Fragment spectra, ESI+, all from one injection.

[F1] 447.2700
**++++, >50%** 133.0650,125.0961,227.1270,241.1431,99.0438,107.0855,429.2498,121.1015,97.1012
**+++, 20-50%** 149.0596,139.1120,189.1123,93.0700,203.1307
By mass alone: 121.1015 C9H13+, 107.0855 C8H11+, 97.1012 C7H13+, 93.0700 C7H9+. Tentative formulas, best first: C21H39N2O8+ 0.12. It comes off at 4.2 min.

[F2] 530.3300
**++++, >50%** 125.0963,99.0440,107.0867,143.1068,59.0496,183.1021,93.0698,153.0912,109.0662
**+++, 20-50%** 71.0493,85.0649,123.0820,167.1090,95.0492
Tentative composition C27H48NO9+. Another ion of the same compound would help confirm this. It comes off at 3.9 min.
Peak formulas, by exact mass: m/z 59.0496 C3H7O+ | m/z 71.0493 C4H7O+ | m/z 85.0649 C5H9O+ | m/z 93.0698 C7H9+ | m/z 95.0492 C6H7O+ | m/z 99.0440 C5H7O2+ | m/z 107.0867 C8H11+ | m/z 109.0662 C7H9O+ | m/z 143.1068 C8H15O2+ | m/z 153.0912 C9H13O2+ | m/z 183.1021 C10H15O3+

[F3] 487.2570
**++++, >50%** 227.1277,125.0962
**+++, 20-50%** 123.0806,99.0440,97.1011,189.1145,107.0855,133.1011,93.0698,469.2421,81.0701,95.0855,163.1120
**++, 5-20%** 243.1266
Tentative composition C24H39O10+. It comes off at 4.2 min.
Peak formulas, by exact mass: m/z 81.0701 C6H9+ | m/z 93.0698 C7H9+ | m/z 95.0855 C7H11+ | m/z 97.1011 C7H13+ | m/z 99.0440 C5H7O2+ | m/z 107.0855 C8H11+ | m/z 133.1011 C10H13+ | m/z 163.1120 C11H15O+ | m/z 227.1277 C12H19O4+ | m/z 469.2421 C24H37O9+ (H2O lost)

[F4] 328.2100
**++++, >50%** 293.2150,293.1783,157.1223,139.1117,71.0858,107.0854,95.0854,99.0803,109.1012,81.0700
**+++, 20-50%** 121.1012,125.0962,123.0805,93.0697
By mass alone: 121.1012 C9H13+, 109.1012 C8H13+, 107.0854 C8H11+, 95.0854 C7H11+, 93.0697 C7H9+, 81.0700 C6H9+, 71.0858 C5H11+. It comes off at 4.0 min.

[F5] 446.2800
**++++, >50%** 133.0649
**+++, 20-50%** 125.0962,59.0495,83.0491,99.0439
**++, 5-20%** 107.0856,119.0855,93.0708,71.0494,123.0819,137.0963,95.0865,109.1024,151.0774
By mass alone: 119.0855 C9H11+, 109.1024 C8H13+, 107.0856 C8H11+, 95.0865 C7H11+, 93.0708 C7H9+, 59.0495 C3H7O+. It comes off at 4.0 min.

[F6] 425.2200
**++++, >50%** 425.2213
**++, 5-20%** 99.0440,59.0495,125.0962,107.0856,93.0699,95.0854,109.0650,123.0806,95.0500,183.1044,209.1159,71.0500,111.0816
By mass alone: 111.0816 C7H11O+, 107.0856 C8H11+, 95.0854 C7H11+, 95.0500 C6H7O+, 93.0699 C7H9+, 71.0500 C4H7O+, 59.0495 C3H7O+. It comes off at 3.8 min.

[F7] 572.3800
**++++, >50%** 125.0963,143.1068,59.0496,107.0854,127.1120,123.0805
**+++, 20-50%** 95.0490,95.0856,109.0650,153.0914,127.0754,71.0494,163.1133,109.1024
By mass alone: 109.1024 C8H13+, 107.0854 C8H11+, 95.0856 C7H11+, 59.0496 C3H7O+. It comes off at 4.1 min.

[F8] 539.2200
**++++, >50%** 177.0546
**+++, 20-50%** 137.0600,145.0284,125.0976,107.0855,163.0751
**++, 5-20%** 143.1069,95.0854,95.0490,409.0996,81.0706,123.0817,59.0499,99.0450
Tentative composition C28H36NaO9+. Another ion of the same compound would help confirm this. It comes off at 3.9 min.
Peak formulas, by exact mass: m/z 59.0499 C3H7O+ | m/z 81.0706 C6H9+ | m/z 95.0490 C6H7O+ | m/z 95.0854 C7H11+ | m/z 99.0450 C5H7O2+ | m/z 107.0855 C8H11+ | m/z 137.0600 C8H9O2+ | m/z 143.1069 C8H15O2+ | m/z 145.0284 C9H5O2+ | m/z 163.0751 C10H11O2+ | m/z 177.0546 C10H9O3+

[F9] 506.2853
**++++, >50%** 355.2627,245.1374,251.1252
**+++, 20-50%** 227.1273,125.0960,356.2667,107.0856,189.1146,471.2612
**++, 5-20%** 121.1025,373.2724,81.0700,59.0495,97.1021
By mass alone: 121.1025 C9H13+, 107.0856 C8H11+, 97.1021 C7H13+, 81.0700 C6H9+, 59.0495 C3H7O+. It comes off at 3.9 min.

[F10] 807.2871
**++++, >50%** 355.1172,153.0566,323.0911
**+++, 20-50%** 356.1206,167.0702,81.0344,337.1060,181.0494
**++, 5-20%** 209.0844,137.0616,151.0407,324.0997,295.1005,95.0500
By mass alone: 95.0500 C6H7O+, 81.0344 C5H5O+. It comes off at 3.7 min.

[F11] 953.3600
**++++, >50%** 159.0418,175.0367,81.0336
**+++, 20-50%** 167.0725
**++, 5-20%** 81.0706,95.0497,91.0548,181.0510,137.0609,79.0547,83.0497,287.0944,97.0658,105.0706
By mass alone: 105.0706 C8H9+, 97.0658 C6H9O+, 91.0548 C7H7+, 81.0706 C6H9+, 79.0547 C6H7+. It comes off at 3.8 min.

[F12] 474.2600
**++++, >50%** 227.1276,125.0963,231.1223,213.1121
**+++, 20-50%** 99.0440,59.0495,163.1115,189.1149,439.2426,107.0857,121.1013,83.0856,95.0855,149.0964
Tentative composition C21H42NNaO7P+. This spectrum alone may not be enough to confirm it. It comes off at 4.0 min.
Peak formulas, by exact mass: m/z 59.0495 C3H7O+ | m/z 83.0856 C6H11+ | m/z 95.0855 C7H11+ | m/z 99.0440 C5H7O2+ | m/z 107.0857 C8H11+ | m/z 121.1013 C9H13+ | m/z 149.0964 C10H13O+ | m/z 163.1115 C11H15O+ | m/z 213.1121 C11H17O4+ | m/z 227.1276 C12H19O4+

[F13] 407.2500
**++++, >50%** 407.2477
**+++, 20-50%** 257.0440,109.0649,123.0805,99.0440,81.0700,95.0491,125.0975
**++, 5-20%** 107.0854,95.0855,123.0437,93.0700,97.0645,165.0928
By mass alone: 107.0854 C8H11+, 95.0855 C7H11+, 93.0700 C7H9+, 81.0700 C6H9+. It comes off at 3.6 min.

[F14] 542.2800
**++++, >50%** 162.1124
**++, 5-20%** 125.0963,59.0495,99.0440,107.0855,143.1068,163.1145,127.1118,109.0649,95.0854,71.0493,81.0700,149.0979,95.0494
By mass alone: 107.0855 C8H11+, 95.0854 C7H11+, 81.0700 C6H9+, 59.0495 C3H7O+. It comes off at 4.0 min.

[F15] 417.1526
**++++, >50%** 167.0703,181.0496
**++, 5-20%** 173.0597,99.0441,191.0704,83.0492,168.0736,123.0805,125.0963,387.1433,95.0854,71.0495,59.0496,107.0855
Likely formula C22H24O8 ([M+H]+, ion C22H25O8+). It comes off at 3.8 min.
Ranked candidates: COc1cc(C2OCC3C(c4cc(OC)c5c(c4)OCO5)OCC23)cc(OC)c1O as [M+H]+ (0.07) | COc1cc(C2OCC3C(c4cc(OC)c(O)c(OC)c4)OCC23)cc(C=O)c1O as [M+H]+ (0.04) | Ciwujiatone, COc1cc(C(=O)C2COC(c3cc(OC)c(O)c(OC)c3)C2CO)cc(OC)c1O as [M+H-H2O]+ (0.04) | 1-Acetoxypinoresinol, COc1cc(C2OCC3(OC(C)=O)C(c4ccc(O)c(OC)c4)OCC23)ccc1O as [M+H]+ (0.04) | other (0.81)
Peak formulas, by exact mass: m/z 59.0496 C3H7O+ | m/z 71.0495 C4H7O+ | m/z 83.0492 C5H7O+ | m/z 95.0854 C7H11+ | m/z 99.0441 C5H7O2+ | m/z 107.0855 C8H11+ | m/z 167.0703 C9H11O3+ | m/z 173.0597 C11H9O2+ | m/z 181.0496 C9H9O4+ | m/z 191.0704 C11H11O3+ | m/z 387.1433 C21H23O7+ (CH2O lost)

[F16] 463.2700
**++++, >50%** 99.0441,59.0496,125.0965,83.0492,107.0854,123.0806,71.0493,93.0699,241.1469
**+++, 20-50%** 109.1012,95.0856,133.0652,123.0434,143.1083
By mass alone: 109.1012 C8H13+, 107.0854 C8H11+, 95.0856 C7H11+, 93.0699 C7H9+, 59.0496 C3H7O+. It comes off at 4.0 min.

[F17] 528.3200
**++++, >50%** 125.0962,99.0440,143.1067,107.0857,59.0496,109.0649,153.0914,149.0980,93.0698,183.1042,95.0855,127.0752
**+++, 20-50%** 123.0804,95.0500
Tentative composition C27H46NO9+. A better scan would help confirm this. It comes off at 3.8 min.
Peak formulas, by exact mass: m/z 59.0496 C3H7O+ | m/z 93.0698 C7H9+ | m/z 95.0500 C6H7O+ | m/z 95.0855 C7H11+ | m/z 99.0440 C5H7O2+ | m/z 107.0857 C8H11+ | m/z 109.0649 C7H9O+ | m/z 127.0752 C7H11O2+ | m/z 143.1067 C8H15O2+ | m/z 153.0914 C9H13O2+

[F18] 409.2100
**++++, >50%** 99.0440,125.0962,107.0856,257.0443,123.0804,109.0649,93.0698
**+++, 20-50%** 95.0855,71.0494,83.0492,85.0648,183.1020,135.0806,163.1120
By mass alone: 107.0856 C8H11+, 95.0855 C7H11+, 93.0698 C7H9+. It comes off at 3.6 min.

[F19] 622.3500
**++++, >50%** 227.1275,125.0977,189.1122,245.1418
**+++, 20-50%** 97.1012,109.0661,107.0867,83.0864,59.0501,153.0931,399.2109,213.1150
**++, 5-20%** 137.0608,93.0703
By mass alone: 109.0661 C7H9O+, 107.0867 C8H11+, 97.1012 C7H13+, 93.0703 C7H9+, 83.0864 C6H11+, 59.0501 C3H7O+. It comes off at 4.2 min.

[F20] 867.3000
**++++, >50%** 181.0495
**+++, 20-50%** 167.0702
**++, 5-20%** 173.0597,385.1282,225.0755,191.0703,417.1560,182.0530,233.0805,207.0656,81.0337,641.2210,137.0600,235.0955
Likely formula C44H50O18 ([M+H]+, ion C44H51O18+). It comes off at 3.9 min.
Ranked candidates for C44H50O18 [M+H]+: COc1cc(C(=O)C(CO)Oc2c(OC)cc(C3OCC4C(c5cc(OC)c(OC(CO)C(=O)c6cc(OC)c(O)c(OC)c6)c(OC)c5)OCC34)cc2OC)cc(OC)c1O (in silico) (0.13) | other (0.87)
Peak formulas, by exact mass: m/z 81.0337 C5H5O+ | m/z 137.0600 C8H9O2+ | m/z 167.0702 C9H11O3+ | m/z 173.0597 C11H9O2+ | m/z 181.0495 C9H9O4+ | m/z 191.0703 C11H11O3+ | m/z 207.0656 C11H11O4+ | m/z 225.0755 C11H13O5+ | m/z 233.0805 C13H13O4+ | m/z 235.0955 C13H15O4+ | m/z 385.1282 C21H21O7+ | m/z 417.1560 C22H25O8+ | m/z 641.2210 C33H37O13+

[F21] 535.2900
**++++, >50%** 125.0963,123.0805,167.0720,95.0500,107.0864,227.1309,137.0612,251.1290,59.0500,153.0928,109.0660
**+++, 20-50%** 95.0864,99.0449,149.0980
By mass alone: 109.0660 C7H9O+, 107.0864 C8H11+, 99.0449 C5H7O2+, 95.0864 C7H11+, 95.0500 C6H7O+, 59.0500 C3H7O+. It comes off at 3.6 min.

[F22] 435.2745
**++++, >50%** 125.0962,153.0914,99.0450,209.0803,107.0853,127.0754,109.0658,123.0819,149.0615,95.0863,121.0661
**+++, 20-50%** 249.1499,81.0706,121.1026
Composition C25H39O6+; not identified further. A better scan would help confirm this. It comes off at 4.0 min.
Peak formulas, by exact mass: m/z 81.0706 C6H9+ | m/z 95.0863 C7H11+ | m/z 99.0450 C5H7O2+ | m/z 107.0853 C8H11+ | m/z 109.0658 C7H9O+ | m/z 121.0661 C8H9O+ | m/z 127.0754 C7H11O2+ | m/z 153.0914 C9H13O2+ | m/z 209.0803 C11H13O4+ | m/z 249.1499 C15H21O3+

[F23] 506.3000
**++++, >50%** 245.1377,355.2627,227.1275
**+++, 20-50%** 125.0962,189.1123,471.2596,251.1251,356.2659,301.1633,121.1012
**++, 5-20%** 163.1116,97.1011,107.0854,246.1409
Tentative composition C24H44NO10+. A better scan would help confirm this. It comes off at 3.9 min.
Peak formulas, by exact mass: m/z 97.1011 C7H13+ | m/z 107.0854 C8H11+ | m/z 121.1012 C9H13+ | m/z 163.1116 C11H15O+ | m/z 189.1123 C9H17O4+ | m/z 227.1275 C12H19O4+ | m/z 245.1377 C12H21O5+ | m/z 301.1633 C15H25O6+ | m/z 471.2596 C24H39O9+ (H2O + NH3 lost)

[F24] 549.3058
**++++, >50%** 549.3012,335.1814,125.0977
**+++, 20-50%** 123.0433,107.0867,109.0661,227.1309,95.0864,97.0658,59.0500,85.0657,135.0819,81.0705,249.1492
Tentative composition C28H46NaO9+. Another ion of the same compound would help confirm this. It comes off at 4.1 min.
Peak formulas, by exact mass: m/z 59.0500 C3H7O+ | m/z 81.0705 C6H9+ | m/z 85.0657 C5H9O+ | m/z 95.0864 C7H11+ | m/z 97.0658 C6H9O+ | m/z 107.0867 C8H11+ | m/z 109.0661 C7H9O+ | m/z 123.0433 C7H7O2+ | m/z 249.1492 C15H21O3+ | m/z 335.1814 C17H28NaO5+ | m/z 549.3012 precursor

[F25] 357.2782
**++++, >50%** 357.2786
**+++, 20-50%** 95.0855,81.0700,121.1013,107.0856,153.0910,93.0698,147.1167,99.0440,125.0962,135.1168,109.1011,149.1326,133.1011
Tentative composition C24H37O2+. It comes off at 4.0 min.
Peak formulas, by exact mass: m/z 81.0700 C6H9+ | m/z 93.0698 C7H9+ | m/z 95.0855 C7H11+ | m/z 99.0440 C5H7O2+ | m/z 107.0856 C8H11+ | m/z 109.1011 C8H13+ | m/z 121.1013 C9H13+ | m/z 133.1011 C10H13+ | m/z 135.1168 C10H15+ | m/z 147.1167 C11H15+ | m/z 149.1326 C11H17+ | m/z 153.0910 C9H13O2+ | m/z 357.2786 precursor

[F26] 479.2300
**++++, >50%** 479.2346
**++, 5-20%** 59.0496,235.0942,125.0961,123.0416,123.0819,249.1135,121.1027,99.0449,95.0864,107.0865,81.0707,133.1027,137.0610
By mass alone: 107.0865 C8H11+, 95.0864 C7H11+, 81.0707 C6H9+, 59.0496 C3H7O+. It comes off at 4.1 min.

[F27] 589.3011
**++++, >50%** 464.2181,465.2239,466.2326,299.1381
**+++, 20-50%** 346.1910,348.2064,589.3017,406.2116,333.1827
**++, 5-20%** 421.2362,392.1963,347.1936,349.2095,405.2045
Likely formula C33H40N4O6 ([M+H]+, ion C33H41N4O6+). It comes off at 3.6 min.
Ranked candidates for C33H40N4O6 [M+H]+: CC=C1C(=CC2=NC(=Cc3[nH]c(CC4NC(=O)C(CC)=C4C)c(C)c3CCC(=O)O)C(CCC(=O)O)=C2C)NC(=O)C1C (in silico) (0.13) | other (0.87)
Peak formulas, by exact mass: m/z 299.1381 C17H19N2O3+ | m/z 346.1910 C22H24N3O+ | m/z 348.2064 C22H26N3O+ | m/z 392.1963 C23H26N3O3+ | m/z 406.2116 C24H28N3O3+ | m/z 465.2239 C28H33O6+ | m/z 466.2326 C26H32N3O5+ | m/z 589.3017 precursor

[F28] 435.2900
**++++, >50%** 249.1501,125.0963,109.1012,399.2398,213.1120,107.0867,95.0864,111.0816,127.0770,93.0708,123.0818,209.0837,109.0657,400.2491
By mass alone: 111.0816 C7H11O+, 109.1012 C8H13+, 109.0657 C7H9O+, 107.0867 C8H11+, 95.0864 C7H11+, 93.0708 C7H9+. It comes off at 4.1 min.

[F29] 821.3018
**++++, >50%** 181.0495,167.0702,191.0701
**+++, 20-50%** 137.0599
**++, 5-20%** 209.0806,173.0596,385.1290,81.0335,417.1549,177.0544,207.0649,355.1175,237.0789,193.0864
Tentative composition C43H49O16+. It comes off at 3.7 min.
Peak formulas, by exact mass: m/z 81.0335 C5H5O+ | m/z 137.0599 C8H9O2+ | m/z 167.0702 C9H11O3+ | m/z 173.0596 C11H9O2+ | m/z 177.0544 C10H9O3+ | m/z 181.0495 C9H9O4+ | m/z 191.0701 C11H11O3+ | m/z 193.0864 C11H13O3+ | m/z 207.0649 C11H11O4+ | m/z 209.0806 C11H13O4+ | m/z 355.1175 C20H19O6+ | m/z 385.1290 C21H21O7+ | m/z 417.1549 C22H25O8+

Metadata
Organism or sample type: Homo sapiens
MS platform: Q Exactive
Preparation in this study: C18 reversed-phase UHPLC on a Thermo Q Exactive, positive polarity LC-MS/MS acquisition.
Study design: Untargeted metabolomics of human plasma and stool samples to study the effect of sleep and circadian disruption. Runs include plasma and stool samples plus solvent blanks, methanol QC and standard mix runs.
Material: feces
Method: C18 RP-UHPLC, positive mode, Q Exactive
Dataset: ONR HumanStudy
Accession: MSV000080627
